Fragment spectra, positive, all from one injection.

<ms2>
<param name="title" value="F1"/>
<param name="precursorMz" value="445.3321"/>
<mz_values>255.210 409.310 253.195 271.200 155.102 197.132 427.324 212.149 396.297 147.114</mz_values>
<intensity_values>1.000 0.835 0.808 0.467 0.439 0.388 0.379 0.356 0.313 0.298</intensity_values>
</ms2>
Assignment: Ranked ion formulas (unconfirmed): C28H45O4+ (score 0.55, explains 36%). Under C28H45O4+: peaks explained: 409.310 C28H41O2+, 255.210 C19H27+, 253.195 C19H25+, 197.132 C15H17+. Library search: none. RT 5.5 min.

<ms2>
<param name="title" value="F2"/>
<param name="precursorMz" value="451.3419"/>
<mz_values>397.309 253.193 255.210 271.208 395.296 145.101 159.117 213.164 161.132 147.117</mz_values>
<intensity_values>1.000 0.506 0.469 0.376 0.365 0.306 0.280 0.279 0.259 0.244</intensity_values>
<ann>"C27H41O2+ loss of 3 H2O" "" "" "" "" "C11H13+" "C12H15+" "C16H21+" "C12H17+" "C11H15+"</ann>
</ms2>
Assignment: Ion C27H47O5+, likely [M+H]+ of C27H46O5; structure open. Class: Steroids and steroid derivatives. Estimated probability 0.83. RT 5.6 min.

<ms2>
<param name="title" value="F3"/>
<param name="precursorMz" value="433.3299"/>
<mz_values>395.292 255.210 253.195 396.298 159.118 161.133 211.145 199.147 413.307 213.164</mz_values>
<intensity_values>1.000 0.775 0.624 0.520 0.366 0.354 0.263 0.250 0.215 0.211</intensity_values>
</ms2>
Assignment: The ion is C27H45O4+. RT 5.6 min.

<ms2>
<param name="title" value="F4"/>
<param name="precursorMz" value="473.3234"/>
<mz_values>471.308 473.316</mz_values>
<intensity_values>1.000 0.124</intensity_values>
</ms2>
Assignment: Tentative composition C27H46NaO5+. RT 5.6 min.

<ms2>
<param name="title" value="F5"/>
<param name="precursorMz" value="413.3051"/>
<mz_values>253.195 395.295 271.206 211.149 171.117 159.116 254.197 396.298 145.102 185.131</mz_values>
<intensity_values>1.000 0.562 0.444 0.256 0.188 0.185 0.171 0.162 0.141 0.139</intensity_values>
<ann>"C19H25+" "C27H39O2+ loss of H2O" "C19H27O+" "C16H19+" "C13H15+" "C12H15+" "" "" "C11H13+" ""</ann>
</ms2>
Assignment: Ion C27H41O3+, likely [M+H-2H2O]+ of C27H44O5; structure open. Class: Steroids and steroid derivatives. Estimated probability 0.74. RT 5.6 min.

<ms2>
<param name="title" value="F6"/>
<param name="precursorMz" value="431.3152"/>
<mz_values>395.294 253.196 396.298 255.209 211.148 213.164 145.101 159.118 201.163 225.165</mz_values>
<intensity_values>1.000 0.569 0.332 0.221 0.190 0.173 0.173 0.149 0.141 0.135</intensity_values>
<ann>"C27H39O2+ loss of 2 H2O" "C19H25+" "" "" "C16H19+" "C16H21+" "C11H13+" "C12H15+" "C15H21+" "C17H21+"</ann>
</ms2>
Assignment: Ion C27H43O4+, likely [M+H-2H2O]+ of C27H46O6; structure open. Class: Steroids and steroid derivatives. Estimated probability 0.82. RT 5.6 min.

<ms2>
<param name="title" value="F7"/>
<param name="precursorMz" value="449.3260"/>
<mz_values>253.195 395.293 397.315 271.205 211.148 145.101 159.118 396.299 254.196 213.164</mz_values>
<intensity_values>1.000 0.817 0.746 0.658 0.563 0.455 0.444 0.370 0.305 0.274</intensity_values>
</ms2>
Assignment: The ion is C27H45O5+. RT 5.6 min.

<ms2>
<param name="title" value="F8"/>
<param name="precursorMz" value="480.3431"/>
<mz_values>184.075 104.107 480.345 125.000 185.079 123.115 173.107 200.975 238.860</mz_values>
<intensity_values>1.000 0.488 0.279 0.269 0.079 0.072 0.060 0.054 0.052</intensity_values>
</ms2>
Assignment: Fragments with one fitting formula: 173.107 C11H13N2+, 104.107 C5H14NO+. Commonly read as 104.107 (choline), though other structures fit. No formula scored well. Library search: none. RT 5.8 min.

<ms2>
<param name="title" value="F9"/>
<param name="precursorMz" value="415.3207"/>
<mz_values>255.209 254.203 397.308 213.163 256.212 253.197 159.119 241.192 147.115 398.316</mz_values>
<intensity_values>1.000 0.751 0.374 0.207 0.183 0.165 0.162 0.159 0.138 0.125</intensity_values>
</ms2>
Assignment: No formula scored well. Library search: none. RT 6.3 min.

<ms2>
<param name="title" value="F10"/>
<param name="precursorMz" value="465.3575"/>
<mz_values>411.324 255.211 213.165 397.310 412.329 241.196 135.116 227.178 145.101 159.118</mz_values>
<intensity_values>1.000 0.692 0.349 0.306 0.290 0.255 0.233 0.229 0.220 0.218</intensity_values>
<ann>"" "C19H27+" "C16H21+" "C27H41O2+ loss of CH8O3" "" "C18H25+" "C10H15+" "" "C11H13+" ""</ann>
</ms2>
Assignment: Ion C28H49O5+, likely [M+H]+ of C28H48O5; structure open. Class: Steroids and steroid derivatives. Estimated probability 0.76. RT 6.3 min.
Candidates for C28H48O5 [M+H]+, with the chance of each: CC(CCCC(C)C1CCC2C3C(O)CC4CC(O)CCC4(C)C3CC(O)C12C)CC(=O)O, p=7%; CC(CCC(C)C1CCC2C3C(O)CC4CC(O)CCC4(C)C3CC(O)C12C)C(C)C(=O)O, p=5%; CCCCC1(O)CC2CC(O)CCC2(C)C2CC(O)C3(C)C(C(C)CCC(=O)O)CCC3C21, p=3%; something else, p=85%

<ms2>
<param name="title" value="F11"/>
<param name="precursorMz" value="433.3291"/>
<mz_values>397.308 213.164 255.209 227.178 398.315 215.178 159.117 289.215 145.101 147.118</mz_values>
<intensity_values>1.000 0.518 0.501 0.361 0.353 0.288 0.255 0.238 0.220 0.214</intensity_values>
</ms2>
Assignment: Losses from the precursor: 2 H2O to 397.308. Fragments with one fitting formula: 159.117 C12H15+. No formula scored well. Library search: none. RT 6.4 min.

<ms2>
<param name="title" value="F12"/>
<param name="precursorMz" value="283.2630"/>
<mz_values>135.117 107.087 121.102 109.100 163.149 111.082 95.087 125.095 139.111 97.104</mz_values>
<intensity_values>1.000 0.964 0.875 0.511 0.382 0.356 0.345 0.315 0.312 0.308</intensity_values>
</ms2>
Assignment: Tentative composition C18H35O2+. This spectrum alone may not be enough to confirm it. RT 7.5 min.

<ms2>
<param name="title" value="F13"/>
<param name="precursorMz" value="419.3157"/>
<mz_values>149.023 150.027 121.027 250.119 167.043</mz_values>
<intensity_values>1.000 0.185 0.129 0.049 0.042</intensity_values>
<ann>"C8H5O3+" "" "" "" ""</ann>
</ms2>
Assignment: Ion C26H43O4+, likely [M+H]+ of C26H42O4; structure open. Class: Benzene and substituted derivatives. Estimated probability 0.97. RT 8.4 min.
Candidates for C26H42O4 [M+H]+, with the chance of each: Diisononyl phthalate, CC(C)CCCCCCOC(=O)c1ccccc1C(=O)OCCCCCCC(C)C, p=30%; Octyl decyl phthalate, CCCCCCCCCCOC(=O)c1ccccc1C(=O)OCCCCCCCC, p=3%; Dinonyl phthalate, CCCCCCCCCOC(=O)c1ccccc1C(=O)OCCCCCCCCC, p=3%; something else, p=64%

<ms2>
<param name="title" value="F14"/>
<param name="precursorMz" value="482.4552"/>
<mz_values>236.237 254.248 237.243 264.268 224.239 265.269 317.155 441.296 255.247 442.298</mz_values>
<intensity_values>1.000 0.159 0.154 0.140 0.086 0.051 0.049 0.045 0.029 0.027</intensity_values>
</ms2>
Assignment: Ranked ion formulas (unconfirmed): C30H60NO3+ (score 0.34, explains 42%). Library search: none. RT 8.5 min.

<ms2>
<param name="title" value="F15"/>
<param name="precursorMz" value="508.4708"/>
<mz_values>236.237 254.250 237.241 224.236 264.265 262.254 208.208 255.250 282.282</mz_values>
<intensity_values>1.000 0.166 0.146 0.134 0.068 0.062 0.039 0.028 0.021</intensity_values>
<ann>"C16H30N+" "" "" "" "" "" "" "" ""</ann>
</ms2>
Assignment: Tentatively the lipid Cer 32:2;O2 (C32H61NO3, [M+H]+). Estimated probability 0.66. RT 8.5 min.

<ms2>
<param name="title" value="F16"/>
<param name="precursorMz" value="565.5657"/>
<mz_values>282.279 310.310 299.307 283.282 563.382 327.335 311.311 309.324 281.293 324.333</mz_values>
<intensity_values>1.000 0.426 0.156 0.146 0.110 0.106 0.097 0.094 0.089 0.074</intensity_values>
<ann>"C18H36NO+" "C20H40NO+" "C18H39N2O+" "" "" "" "" "" "" ""</ann>
</ms2>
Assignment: Ion C36H73N2O2+, likely [M+H]+ of C36H72N2O2; structure open. This scan alone may not settle the call. Estimated probability 0.91. RT 8.9 min.
Candidates for C36H72N2O2 [M+H]+, with the chance of each: N-[2-(hexadecanoylamino)ethyl]octadecanamide, CCCCCCCCCCCCCCCCCC(=O)NCCNC(=O)CCCCCCCCCCCCCCC, p=9%; CCCCCCCCCCCCCCCCCC(=O)N(CCN)C(=O)CCCCCCCCCCCCCCC (in silico), p=3%; something else, p=88%

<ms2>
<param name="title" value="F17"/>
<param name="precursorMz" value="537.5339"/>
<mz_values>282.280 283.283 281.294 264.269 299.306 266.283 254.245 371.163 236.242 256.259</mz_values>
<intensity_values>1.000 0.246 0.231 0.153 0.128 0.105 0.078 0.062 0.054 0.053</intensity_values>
<ann>"C18H36NO+" "" "C18H37N2+" "C18H34N+" "C18H39N2O+" "C18H36N+" "" "" "" ""</ann>
</ms2>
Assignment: Tentatively N-[2-(hexadecanoylamino)ethyl]hexadecanamide, CCCCCCCCCCCCCCCC(=O)NCCNC(=O)CCCCCCCCCCCCCCC or a related isomer (C34H68N2O2, [M+H]+). This scan alone may not settle the call. Estimated probability 0.70. RT 9.1 min.
Candidates for C34H68N2O2 [M+H]+, with the chance of each: N-[2-(hexadecanoylamino)ethyl]hexadecanamide, CCCCCCCCCCCCCCCC(=O)NCCNC(=O)CCCCCCCCCCCCCCC, p=70%; something else, p=30%

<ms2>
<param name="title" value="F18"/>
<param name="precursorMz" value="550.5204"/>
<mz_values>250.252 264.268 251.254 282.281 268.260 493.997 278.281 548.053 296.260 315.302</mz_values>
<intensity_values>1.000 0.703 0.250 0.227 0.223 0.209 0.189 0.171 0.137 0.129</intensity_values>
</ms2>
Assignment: Likely the lipid Cer 35:2;O2 (C35H67NO3, [M+H]+). RT 9.2 min.

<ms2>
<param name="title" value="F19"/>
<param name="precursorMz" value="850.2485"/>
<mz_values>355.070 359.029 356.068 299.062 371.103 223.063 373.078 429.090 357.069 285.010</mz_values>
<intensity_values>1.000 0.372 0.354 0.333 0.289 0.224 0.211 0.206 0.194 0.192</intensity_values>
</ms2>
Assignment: Likely siloxane background ion. Estimated probability 0.95. RT 9.2 min.

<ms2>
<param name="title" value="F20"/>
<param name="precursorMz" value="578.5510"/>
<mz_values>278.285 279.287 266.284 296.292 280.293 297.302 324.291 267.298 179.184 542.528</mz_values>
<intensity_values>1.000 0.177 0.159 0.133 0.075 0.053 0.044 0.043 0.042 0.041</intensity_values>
<ann>"C19H36N+" "" "C18H36N+" "" "" "" "" "" "" ""</ann>
</ms2>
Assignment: Tentatively the lipid Cer 37:2;O2 (C37H71NO3, [M+H]+). Estimated probability 0.50. RT 9.5 min.

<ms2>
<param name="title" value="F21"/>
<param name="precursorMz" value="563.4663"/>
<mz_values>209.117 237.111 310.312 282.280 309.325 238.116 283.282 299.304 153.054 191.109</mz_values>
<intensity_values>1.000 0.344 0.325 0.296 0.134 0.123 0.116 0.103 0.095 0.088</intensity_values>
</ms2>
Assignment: Tentative composition C35H63O5+. This spectrum alone may not be enough to confirm it. RT 9.6 min.

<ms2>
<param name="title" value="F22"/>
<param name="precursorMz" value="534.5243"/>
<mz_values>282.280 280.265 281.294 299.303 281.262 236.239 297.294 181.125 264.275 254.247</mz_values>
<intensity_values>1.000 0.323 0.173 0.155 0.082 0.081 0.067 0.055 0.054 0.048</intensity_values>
<ann>"C18H36NO+" "" "" "" "" "" "" "" "" ""</ann>
</ms2>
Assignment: Tentative composition C35H68NO2+. Class: Sphingolipids. Estimated probability 0.78. RT 9.6 min.

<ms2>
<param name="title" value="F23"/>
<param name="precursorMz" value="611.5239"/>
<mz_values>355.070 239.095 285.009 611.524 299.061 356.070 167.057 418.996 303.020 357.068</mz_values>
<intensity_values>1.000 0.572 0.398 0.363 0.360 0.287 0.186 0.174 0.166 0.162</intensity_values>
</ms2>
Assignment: Likely siloxane background ion. Estimated probability 0.95. RT 9.7 min.

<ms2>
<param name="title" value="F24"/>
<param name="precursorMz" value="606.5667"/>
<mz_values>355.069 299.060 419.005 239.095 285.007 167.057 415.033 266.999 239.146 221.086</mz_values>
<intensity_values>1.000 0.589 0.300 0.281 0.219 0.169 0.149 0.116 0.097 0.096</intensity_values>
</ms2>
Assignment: Likely siloxane background ion. Estimated probability 0.95. RT 9.7 min.

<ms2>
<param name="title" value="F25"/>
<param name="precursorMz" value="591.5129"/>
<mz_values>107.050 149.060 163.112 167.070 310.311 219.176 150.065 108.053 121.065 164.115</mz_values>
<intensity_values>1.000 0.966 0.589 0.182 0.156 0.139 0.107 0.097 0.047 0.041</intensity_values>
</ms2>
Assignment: Ranked ion formulas (unconfirmed): C41H67O2+ (score 0.81, explains 44%). Under C41H67O2+: assigned ions: 163.112 C11H15O+, 149.060 C9H9O2+, 121.065 C8H9O+, 107.050 C7H7O+. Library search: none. RT 10.0 min.

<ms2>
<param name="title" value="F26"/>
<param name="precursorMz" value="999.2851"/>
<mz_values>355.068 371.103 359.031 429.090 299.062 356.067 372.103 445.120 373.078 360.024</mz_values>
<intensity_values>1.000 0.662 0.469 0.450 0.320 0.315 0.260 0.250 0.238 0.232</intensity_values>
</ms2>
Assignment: Likely siloxane background ion. Estimated probability 0.95. RT 10.1 min.

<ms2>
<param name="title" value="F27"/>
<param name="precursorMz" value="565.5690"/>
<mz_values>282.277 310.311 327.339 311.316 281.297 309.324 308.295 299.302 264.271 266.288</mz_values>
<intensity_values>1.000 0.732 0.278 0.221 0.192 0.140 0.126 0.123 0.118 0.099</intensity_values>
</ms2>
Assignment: No formula scored well. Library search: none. RT 10.1 min.

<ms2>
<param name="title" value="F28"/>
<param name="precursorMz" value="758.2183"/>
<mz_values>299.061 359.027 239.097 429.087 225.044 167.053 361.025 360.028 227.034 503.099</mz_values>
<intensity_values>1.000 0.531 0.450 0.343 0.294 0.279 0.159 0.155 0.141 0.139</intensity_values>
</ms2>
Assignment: Likely siloxane background ion. Estimated probability 0.95. RT 10.9 min.

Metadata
Listed for the study as a whole: Alouatta sara, Amazona leucocephala, apteryx mantelli, Arapaima gigas
MS platform: maXis
Extract: methanol, 6x diluted
Method: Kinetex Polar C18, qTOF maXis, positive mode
Dataset: FB-IIN-GNPS Bile acids animal extracts 88 pos
Repository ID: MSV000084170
